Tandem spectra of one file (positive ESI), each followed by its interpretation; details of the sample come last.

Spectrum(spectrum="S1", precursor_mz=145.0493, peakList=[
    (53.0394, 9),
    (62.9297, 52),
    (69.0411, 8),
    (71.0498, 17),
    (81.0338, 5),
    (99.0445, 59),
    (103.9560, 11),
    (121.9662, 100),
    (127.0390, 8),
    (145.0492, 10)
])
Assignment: Composition C6H9O4+; not identified further. Some main peaks are unassigned, so the spectrum may be mixed. tR 770 s.

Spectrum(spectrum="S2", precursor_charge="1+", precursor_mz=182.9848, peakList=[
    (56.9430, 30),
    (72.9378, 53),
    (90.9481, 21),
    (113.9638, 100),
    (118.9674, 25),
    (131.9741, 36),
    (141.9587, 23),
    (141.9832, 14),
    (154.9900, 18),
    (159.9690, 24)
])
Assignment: Reads as inorganic or metal-containing ion. tR 771 s.

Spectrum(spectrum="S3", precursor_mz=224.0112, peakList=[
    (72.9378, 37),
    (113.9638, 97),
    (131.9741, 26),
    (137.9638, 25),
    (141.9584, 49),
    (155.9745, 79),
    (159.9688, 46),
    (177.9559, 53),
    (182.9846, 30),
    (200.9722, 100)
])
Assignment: Reads as inorganic or metal-containing ion. tR 770 s.

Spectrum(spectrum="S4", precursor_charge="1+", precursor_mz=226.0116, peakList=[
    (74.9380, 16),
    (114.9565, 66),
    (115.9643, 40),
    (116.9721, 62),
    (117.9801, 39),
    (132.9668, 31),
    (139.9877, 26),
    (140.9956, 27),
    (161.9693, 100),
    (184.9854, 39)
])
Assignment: Reads as inorganic or metal-containing ion. tR 770 s.

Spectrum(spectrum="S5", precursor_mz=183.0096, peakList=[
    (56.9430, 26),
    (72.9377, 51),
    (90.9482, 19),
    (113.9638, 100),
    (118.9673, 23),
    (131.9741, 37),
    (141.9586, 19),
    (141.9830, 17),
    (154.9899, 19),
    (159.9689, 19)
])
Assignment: Reads as inorganic or metal-containing ion. tR 771 s.

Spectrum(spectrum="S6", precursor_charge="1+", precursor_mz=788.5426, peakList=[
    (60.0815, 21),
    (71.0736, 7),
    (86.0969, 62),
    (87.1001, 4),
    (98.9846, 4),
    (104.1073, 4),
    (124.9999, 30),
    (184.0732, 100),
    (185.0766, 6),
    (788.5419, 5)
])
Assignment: Probably PS 36:2, C42H78NO10P, as [M+H]+. tR 770 s.
Annotated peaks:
  60.0815 C3H10N+
  86.0969 C5H12N+
  98.9846 H4O4P+
  104.1073 C5H14NO+
  124.9999 C2H6O4P+
  184.0732 C5H15NO4P+
  788.5419 precursor

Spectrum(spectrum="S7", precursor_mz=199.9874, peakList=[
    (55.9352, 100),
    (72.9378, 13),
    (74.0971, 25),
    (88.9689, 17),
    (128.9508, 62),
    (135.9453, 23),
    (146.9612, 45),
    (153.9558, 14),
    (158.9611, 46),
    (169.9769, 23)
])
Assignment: Reads as inorganic or metal-containing ion. tR 771 s.

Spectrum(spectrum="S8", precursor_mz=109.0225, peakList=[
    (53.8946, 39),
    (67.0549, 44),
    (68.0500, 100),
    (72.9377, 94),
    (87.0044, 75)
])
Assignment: Reads as inorganic or metal-containing ion. A better scan would help confirm this. tR 771 s.

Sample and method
Sample origin: Mus musculus domesticus
Acquired on: Q Exactive
Material: serum
Dataset: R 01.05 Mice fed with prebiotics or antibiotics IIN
